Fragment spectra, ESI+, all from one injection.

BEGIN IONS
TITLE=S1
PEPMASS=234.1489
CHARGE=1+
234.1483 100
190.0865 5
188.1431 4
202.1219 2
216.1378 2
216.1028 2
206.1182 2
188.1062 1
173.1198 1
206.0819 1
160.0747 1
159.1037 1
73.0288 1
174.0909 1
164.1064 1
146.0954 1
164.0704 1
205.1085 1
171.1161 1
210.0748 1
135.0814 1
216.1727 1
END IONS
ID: Ion formula C14H20NO2+; adduct and structure open. A better scan would help confirm this. RT 168 s.
Assigned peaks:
234.1483 precursor
206.1182 C12H16NO2+ (C2H4 lost)
190.0865 C11H12NO2+ (C3H8 lost)
188.1431 C13H18N+ (CH2O2 lost)
174.0909 C11H12NO+ (C3H8O lost)
173.1198 C12H15N+•
164.1064 C10H14NO+ (C4H6O lost)
164.0704 C9H10NO2+ (C5H10 lost)
159.1037 C11H13N+•
135.0814 C9H11O+ (C5H9NO lost)
73.0288 C3H5O2+

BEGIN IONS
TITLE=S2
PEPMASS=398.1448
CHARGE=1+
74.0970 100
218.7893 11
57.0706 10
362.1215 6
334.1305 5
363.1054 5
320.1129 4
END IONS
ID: Best ion formula, uncertain: C18H24NO9+. Another ion of the same compound would help confirm this. RT 168 s.
Assigned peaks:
320.1129 C16H18NO6+ (C2H6O3 lost)
74.0970 C4H12N+
57.0706 C4H9+

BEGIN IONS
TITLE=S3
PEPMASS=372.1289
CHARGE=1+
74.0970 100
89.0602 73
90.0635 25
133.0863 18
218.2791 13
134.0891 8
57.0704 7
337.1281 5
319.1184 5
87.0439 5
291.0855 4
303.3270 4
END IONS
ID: Ion formula C16H22NO9+; adduct and structure open. A better scan would help confirm this. RT 168 s.
Assigned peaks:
133.0863 C6H13O3+
89.0602 C4H9O2+
87.0439 C4H7O2+
57.0704 C4H9+

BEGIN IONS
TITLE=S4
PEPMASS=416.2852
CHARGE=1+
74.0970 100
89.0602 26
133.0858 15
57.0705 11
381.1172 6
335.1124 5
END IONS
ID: Best ion formula, uncertain: C18H42NO9+. RT 171 s.
Assigned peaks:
133.0858 C6H13O3+
89.0602 C4H9O2+
57.0705 C4H9+

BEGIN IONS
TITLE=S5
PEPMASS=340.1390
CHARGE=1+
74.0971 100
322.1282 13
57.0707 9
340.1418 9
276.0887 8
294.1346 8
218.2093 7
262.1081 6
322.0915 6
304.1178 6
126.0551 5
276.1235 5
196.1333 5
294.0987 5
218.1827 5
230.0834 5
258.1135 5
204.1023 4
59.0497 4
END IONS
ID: Ion C16H22NO7+, likely [M+H]+ of C16H21NO7; structure open. RT 171 s.
Assigned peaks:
340.1418 precursor
304.1178 C16H18NO5+ (2 H2O lost)
294.1346 C15H20NO5+ (CH2O2 lost)
294.0987 C14H16NO6+ (C2H6O lost)
276.1235 C15H18NO4+ (CH2O2 + H2O lost)
262.1081 C14H16NO4+ (C2H6O3 lost)
258.1135 C15H16NO3+ (CH6O4 lost)
204.1023 C12H14NO2+
196.1333 C11H18NO2+
126.0551 C6H8NO2+
74.0971 C4H12N+
59.0497 C3H7O+
57.0707 C4H9+

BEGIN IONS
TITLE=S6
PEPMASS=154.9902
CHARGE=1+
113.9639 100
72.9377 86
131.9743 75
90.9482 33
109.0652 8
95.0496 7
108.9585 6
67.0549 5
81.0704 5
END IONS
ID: Likely inorganic or metal-containing ion. RT 172 s.

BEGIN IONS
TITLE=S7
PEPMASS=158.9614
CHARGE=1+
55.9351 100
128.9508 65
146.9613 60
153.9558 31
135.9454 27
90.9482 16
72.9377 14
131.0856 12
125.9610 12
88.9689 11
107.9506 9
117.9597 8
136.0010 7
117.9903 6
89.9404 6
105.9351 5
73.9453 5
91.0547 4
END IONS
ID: Likely inorganic or metal-containing ion. RT 172 s.

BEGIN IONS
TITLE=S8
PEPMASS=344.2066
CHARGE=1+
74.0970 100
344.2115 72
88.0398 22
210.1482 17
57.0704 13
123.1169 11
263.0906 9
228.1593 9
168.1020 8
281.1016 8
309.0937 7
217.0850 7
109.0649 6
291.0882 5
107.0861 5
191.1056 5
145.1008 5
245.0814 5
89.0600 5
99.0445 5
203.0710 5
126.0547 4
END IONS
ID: Formula candidates: C17H30NO6+, score 0.66. Under C17H30NO6+: assigned ions: 228.1593 C12H22NO3+, 168.1020 C9H14NO2+, 145.1008 C11H13+, 123.1169 C9H15+, 109.0649 C7H9O+, 107.0861 C8H11+, 99.0445 C5H7O2+, 89.0600 C4H9O2+, 57.0704 C4H9+. RT 172 s.

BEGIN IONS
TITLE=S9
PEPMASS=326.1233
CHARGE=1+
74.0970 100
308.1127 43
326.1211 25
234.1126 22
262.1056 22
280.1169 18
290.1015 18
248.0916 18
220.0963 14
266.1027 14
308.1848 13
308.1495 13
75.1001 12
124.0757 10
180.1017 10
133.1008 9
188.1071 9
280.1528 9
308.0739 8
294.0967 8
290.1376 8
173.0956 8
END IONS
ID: Ion C15H20NO7+, likely [M+H]+ of C15H19NO7; structure open. RT 173 s.
Assigned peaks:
326.1211 precursor
308.1127 C15H18NO6+ (H2O lost)
266.1027 C13H16NO5+ (C2H4O2 lost)
248.0916 C13H14NO4+ (C2H6O3 lost)
234.1126 C13H16NO3+ (C2H4O4 lost)
188.1071 C12H14NO+
180.1017 C10H14NO2+
173.0956 C12H13O+
133.1008 C10H13+
124.0757 C7H10NO+
74.0970 C4H12N+

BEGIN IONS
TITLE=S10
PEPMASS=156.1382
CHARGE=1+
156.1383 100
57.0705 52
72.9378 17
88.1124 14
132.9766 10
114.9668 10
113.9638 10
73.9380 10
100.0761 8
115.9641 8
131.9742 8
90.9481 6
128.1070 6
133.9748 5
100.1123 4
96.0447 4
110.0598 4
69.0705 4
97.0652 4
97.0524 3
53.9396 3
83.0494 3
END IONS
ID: Ion C9H18NO+, likely [M+H]+ of C9H17NO; structure open. RT 173 s.
Assigned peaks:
156.1383 precursor
128.1070 C7H14NO+ (C2H4 lost)
100.1123 C6H14N+ (C3H4O lost)
100.0761 C5H10NO+ (C4H8 lost)
97.0652 C6H9O+ (C3H9N lost)
88.1124 C5H14N+ (C4H4O lost)
83.0494 C5H7O+ (C4H11N lost)
69.0705 C5H9+ (C4H9NO lost)
57.0705 C4H9+ (C5H9NO lost)

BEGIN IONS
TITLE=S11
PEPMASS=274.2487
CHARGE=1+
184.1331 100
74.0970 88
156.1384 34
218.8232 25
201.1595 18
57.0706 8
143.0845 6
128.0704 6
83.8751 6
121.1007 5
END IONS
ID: Low-mass fragments fit 156.1384 C9H18NO+, 74.0970 C4H12N+. RT 173 s.

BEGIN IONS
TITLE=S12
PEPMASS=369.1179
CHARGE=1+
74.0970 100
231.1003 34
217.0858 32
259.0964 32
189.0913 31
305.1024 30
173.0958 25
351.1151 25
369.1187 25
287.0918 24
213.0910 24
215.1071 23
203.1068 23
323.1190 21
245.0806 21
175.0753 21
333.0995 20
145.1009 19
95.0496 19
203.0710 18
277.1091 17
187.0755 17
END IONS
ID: Ion C17H21O9+, likely [M+H]+ of C17H20O9; structure open. RT 173 s.
Assigned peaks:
369.1187 precursor
305.1024 C16H17O6+ (CH2O2 + H2O lost)
287.0918 C16H15O5+ (CH6O4 lost)
259.0964 C15H15O4+
245.0806 C14H13O4+
217.0858 C13H13O3+
215.1071 C14H15O2+
213.0910 C14H13O2+
203.1068 C13H15O2+
203.0710 C12H11O3+
189.0913 C12H13O2+
187.0755 C12H11O2+
175.0753 C11H11O2+
173.0958 C12H13O+
145.1009 C11H13+
95.0496 C6H7O+

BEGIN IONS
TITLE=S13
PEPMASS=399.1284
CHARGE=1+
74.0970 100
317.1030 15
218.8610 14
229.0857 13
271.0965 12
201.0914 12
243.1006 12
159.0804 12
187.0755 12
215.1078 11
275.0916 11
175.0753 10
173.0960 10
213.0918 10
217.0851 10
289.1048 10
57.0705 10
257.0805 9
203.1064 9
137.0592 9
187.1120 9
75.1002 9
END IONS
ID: Ion C18H23O10+, likely [M+H]+ of C18H22O10; structure open. RT 174 s.

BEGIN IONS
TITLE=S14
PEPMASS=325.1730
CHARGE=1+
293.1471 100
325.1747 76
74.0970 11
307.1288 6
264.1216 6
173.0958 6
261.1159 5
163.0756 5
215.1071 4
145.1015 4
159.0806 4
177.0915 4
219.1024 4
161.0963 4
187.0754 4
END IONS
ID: Best ion formula, uncertain: C14H26N2NaO5+. Another ion of the same compound would help confirm this. RT 176 s.
Assigned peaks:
325.1747 precursor
293.1471 C13H22N2NaO4+ (CH4O lost)
264.1216 C12H19NNaO4+ (C2H7NO lost)
219.1024 C13H15O3+
187.0754 C12H11O2+
177.0915 C11H13O2+
173.0958 C12H13O+
163.0756 C10H11O2+
161.0963 C11H13O+
159.0806 C11H11O+
145.1015 C11H13+
74.0970 C4H12N+

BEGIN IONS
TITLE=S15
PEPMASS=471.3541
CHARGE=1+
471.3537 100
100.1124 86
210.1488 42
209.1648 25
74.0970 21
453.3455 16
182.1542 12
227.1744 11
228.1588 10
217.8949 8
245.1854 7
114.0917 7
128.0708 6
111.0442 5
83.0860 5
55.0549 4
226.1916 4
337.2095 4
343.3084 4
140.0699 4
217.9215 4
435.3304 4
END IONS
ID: Tentatively NCCCCCCNC(=O)CCCCC(=O)NCCCCCCNC(=O)CCCCC(=O)O or a related isomer (C24H46N4O5, [M+H]+). RT 177 s.
Assigned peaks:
471.3537 precursor
453.3455 C24H45N4O4+ (H2O lost)
343.3084 C18H39N4O2+
226.1916 C12H24N3O+
210.1488 C12H20NO2+
209.1648 C12H21N2O+
182.1542 C11H20NO+
128.0708 C6H10NO2+
114.0917 C6H12NO+
111.0442 C6H7O2+
100.1124 C6H14N+
83.0860 C6H11+
74.0970 C4H12N+
55.0549 C4H7+
Chance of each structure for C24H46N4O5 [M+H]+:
NCCCCCCNC(=O)CCCCC(=O)NCCCCCCNC(=O)CCCCC(=O)O (40%)
something else (60%)

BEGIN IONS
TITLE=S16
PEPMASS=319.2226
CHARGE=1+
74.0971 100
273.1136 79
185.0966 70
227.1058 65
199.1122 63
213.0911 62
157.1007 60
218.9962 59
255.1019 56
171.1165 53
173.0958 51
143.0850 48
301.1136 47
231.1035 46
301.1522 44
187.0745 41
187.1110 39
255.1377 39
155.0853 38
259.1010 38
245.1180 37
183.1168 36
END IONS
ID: Best ion formula, uncertain: C15H31N2O5+. Another ion of the same compound would help confirm this. RT 178 s.

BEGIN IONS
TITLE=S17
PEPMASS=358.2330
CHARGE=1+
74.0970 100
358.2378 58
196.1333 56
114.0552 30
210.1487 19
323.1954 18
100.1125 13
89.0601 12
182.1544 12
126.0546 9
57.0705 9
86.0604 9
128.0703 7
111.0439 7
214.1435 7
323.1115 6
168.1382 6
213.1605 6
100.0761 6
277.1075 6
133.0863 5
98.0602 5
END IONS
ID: Formula candidates: C17H32N3O5+, score 0.50. Top candidate: [M+H]+ of C17H31N3O5. Under C17H32N3O5+: fragment formulas: 214.1435 C11H20NO3+, 213.1605 C11H21N2O2+, 210.1487 C12H20NO2+, 196.1333 C11H18NO2+, 182.1544 C11H20NO+, 168.1382 C10H18NO+, 128.0703 C6H10NO2+, 126.0546 C6H8NO2+, 114.0552 C5H8NO2+, 111.0439 C6H7O2+, 100.1125 C6H14N+, 100.0761 C5H10NO+, 98.0602 C5H8NO+, 86.0604 C4H8NO+, 74.0970 C4H12N+, 57.0705 C4H9+. RT 179 s.

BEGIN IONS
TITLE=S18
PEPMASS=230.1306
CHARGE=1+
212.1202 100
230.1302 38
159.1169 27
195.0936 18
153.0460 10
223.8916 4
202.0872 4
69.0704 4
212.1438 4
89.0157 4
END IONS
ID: Neutral losses: H2O to 212.1202, H2O + NH3 to 195.0936. Low-mass fragments fit 159.1169 C12H15+. Formula candidates: C12H21ClNO+, score 0.23. RT 180 s.

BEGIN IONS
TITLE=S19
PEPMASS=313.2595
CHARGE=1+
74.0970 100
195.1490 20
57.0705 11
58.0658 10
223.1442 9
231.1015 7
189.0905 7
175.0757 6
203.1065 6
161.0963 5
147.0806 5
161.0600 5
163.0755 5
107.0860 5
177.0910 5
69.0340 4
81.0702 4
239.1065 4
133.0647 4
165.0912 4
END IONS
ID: Low-mass fragments fit 107.0860 C8H11+, 74.0970 C4H12N+, 57.0705 C4H9+. Formula candidates: C16H33N4O2+, score 0.15. RT 181 s.

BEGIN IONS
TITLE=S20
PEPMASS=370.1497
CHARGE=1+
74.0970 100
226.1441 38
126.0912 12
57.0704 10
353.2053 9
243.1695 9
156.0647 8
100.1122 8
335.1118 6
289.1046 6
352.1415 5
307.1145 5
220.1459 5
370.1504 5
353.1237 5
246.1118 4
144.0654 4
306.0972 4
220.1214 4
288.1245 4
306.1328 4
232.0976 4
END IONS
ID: Best ion formula, uncertain: C17H24NO8+. A better scan would help confirm this. RT 181 s.
Assigned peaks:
370.1504 precursor
353.1237 C17H21O8+ (NH3 lost)
306.0972 C15H16NO6+ (C2H8O2 lost)
288.1245 C16H18NO4+ (CH6O4 lost)
232.0976 C13H14NO3+
226.1441 C12H20NO3+
144.0654 C6H10NO3+
126.0912 C7H12NO+
100.1122 C6H14N+
74.0970 C4H12N+
57.0704 C4H9+

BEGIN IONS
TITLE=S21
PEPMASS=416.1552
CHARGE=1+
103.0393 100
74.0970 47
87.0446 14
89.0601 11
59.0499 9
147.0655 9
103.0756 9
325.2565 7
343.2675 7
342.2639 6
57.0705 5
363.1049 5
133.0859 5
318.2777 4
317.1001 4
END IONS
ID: Best ion formula, uncertain: C18H26NO10+. RT 183 s.
Assigned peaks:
147.0655 C6H11O4+
133.0859 C6H13O3+
103.0756 C5H11O2+
103.0393 C4H7O3+
89.0601 C4H9O2+
87.0446 C4H7O2+
59.0499 C3H7O+
57.0705 C4H9+

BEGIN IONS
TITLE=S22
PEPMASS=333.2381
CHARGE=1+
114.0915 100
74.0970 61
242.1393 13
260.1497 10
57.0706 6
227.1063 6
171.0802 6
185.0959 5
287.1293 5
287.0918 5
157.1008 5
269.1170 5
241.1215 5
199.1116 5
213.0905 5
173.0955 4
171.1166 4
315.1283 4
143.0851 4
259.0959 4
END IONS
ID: Ion C16H33N2O5+, likely [M+NH4]+ of C16H29NO5; structure open. A better scan would help confirm this. RT 183 s.
Assigned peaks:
260.1497 C12H22NO5+ (C4H11N lost)
171.1166 C13H15+
171.0802 C12H11O+
157.1008 C12H13+
143.0851 C11H11+
114.0915 C6H12NO+
74.0970 C4H12N+
57.0706 C4H9+

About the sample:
Source given for the study: environmental samples
MS platform: Q Exactive
Sample: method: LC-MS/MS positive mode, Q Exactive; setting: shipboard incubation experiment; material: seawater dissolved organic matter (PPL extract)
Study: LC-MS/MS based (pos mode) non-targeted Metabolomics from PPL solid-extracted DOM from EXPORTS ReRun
Tags: dom, EXPORTS, Marine Metabolomics
Repository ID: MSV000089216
